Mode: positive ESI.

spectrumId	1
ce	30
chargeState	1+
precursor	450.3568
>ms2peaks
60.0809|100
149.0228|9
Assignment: Composition C27H48NO4+; not identified further. This scan alone may not settle the call. tR 18.0 min.
Annotated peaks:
149.0228 = C8H5O3+
60.0809 = C3H10N+

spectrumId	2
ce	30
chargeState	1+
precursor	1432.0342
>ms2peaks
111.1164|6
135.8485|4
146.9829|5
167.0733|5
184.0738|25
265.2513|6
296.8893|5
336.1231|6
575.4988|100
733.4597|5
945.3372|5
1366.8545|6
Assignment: Composition C78H149N2O16P2+; not identified further. Another ion of the same compound would help confirm this. Much of the strong signal is not assigned to this ion. tR 19.5 min.

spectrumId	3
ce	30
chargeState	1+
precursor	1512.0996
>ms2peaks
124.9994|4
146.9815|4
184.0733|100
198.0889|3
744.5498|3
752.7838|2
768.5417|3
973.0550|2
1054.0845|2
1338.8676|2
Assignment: Likely the lipid PC 34:3 (C42H78NO8P, [2M+H]+). Another ion of the same compound would help confirm this. tR 18.7 min.
Annotated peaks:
184.0733 = C5H15NO4P+

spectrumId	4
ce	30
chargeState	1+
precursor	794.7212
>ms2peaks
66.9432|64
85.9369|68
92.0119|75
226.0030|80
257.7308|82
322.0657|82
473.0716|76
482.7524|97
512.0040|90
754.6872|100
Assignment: Ion formula probably C49H96NO6+. Much of the strong signal is not assigned to this ion. tR 13.7 min.

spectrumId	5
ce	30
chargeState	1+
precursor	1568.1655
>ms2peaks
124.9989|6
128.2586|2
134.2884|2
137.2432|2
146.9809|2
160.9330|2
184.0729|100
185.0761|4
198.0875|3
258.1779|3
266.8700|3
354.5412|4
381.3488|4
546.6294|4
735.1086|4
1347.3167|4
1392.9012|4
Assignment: Likely the lipid PC O-36:4;O (C44H82NO8P, [2M+H]+). Another ion of the same compound would help confirm this. tR 19.7 min.
Annotated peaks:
184.0729 = C5H15NO4P+
124.9989 = C2H6O4P+

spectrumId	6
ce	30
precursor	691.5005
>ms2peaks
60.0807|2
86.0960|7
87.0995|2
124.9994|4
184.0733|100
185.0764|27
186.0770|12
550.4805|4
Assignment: Ion C36H72N2O8P+, likely [M+NH4]+ of C36H68NO8P; structure open. The spectrum may be mixed. tR 18.6 min.
Annotated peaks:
184.0733 = C5H15NO4P+
86.0960 = C5H12N+

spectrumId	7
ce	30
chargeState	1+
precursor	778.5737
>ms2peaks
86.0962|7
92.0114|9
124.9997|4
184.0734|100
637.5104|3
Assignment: Ion formula probably C45H81NO7P+. tR 19.1 min.
Annotated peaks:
184.0734 = C5H15NO4P+
86.0962 = C5H12N+

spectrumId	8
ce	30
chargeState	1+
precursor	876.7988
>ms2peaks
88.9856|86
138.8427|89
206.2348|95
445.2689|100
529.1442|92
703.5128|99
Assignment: Ion formula probably C55H106NO6+. This scan alone may not settle the call. Much of the strong signal is not assigned to this ion. tR 13.2 min.

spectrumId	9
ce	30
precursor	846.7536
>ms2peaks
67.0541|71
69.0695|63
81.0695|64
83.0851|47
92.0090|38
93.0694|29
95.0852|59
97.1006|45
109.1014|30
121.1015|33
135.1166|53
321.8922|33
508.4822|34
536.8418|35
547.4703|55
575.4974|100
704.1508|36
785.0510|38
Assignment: Composition C53H100NO6+; not identified further. Likely class: Glycerolipids. tR 18.1 min.
Annotated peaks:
547.4703 = C35H63O4+
135.1166 = C10H15+
121.1015 = C9H13+
109.1014 = C8H13+
97.1006 = C7H13+
95.0852 = C7H11+
93.0694 = C7H9+
83.0851 = C6H11+
81.0695 = C6H9+
69.0695 = C5H9+
67.0541 = C5H7+

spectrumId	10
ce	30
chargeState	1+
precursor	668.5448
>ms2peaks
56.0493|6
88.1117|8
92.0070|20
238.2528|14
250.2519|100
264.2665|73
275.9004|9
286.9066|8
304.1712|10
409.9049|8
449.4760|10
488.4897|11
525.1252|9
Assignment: Ion C39H74NO7+, likely [M+H-H2O]+ of C39H75NO8; structure open. tR 18.9 min.

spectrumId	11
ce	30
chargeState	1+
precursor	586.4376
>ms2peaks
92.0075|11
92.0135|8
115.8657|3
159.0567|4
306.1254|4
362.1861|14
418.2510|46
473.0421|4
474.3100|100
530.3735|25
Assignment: Ion C36H61NO3P+, likely [M+H]+ of C36H60NO3P; structure open. tR 18.7 min.

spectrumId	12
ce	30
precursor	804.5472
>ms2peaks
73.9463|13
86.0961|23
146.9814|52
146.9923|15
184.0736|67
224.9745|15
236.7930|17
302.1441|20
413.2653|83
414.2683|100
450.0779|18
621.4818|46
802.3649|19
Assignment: Ion formula probably C44H80NNaO8P+. Likely class: Glycerophospholipids. This scan alone may not settle the call. tR 18.9 min.
Annotated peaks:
146.9814 = C2H5NaO4P+
86.0961 = C5H12N+

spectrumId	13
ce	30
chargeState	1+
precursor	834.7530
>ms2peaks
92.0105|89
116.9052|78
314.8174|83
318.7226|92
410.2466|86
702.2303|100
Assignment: Ion formula probably C52H100NO6+. Much of the strong signal is not assigned to this ion. tR 17.0 min.

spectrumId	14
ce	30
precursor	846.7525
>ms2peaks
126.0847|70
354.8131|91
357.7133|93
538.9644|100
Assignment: Ion formula probably C53H100NO6+. This scan alone may not settle the call. Much of the strong signal is not assigned to this ion. tR 14.4 min.

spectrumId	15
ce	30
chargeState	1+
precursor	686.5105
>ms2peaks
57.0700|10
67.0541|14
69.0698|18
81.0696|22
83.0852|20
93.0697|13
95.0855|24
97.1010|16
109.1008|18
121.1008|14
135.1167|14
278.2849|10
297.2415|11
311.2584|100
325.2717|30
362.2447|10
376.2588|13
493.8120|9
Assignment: Composition C38H73NO7P+; not identified further. tR 19.5 min.
Annotated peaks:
376.2588 = C23H36O4+•
362.2447 = C18H37NO4P+
297.2415 = C18H33O3+
135.1167 = C10H15+
121.1008 = C9H13+
109.1008 = C8H13+
97.1010 = C7H13+
95.0855 = C7H11+
93.0697 = C7H9+
83.0852 = C6H11+
81.0696 = C6H9+
69.0698 = C5H9+
67.0541 = C5H7+
57.0700 = C4H9+

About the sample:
Source: Mus musculus
Instrument: Thermo Q Exactive Orbitrap
Genotype: wild type
Strain: 3T3-L1
Material: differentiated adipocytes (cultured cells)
Dose: 100 uM
Treatment: odd-chain fatty acid mix (FA 15:0, FA 17:0)
Time: 96 h
Title: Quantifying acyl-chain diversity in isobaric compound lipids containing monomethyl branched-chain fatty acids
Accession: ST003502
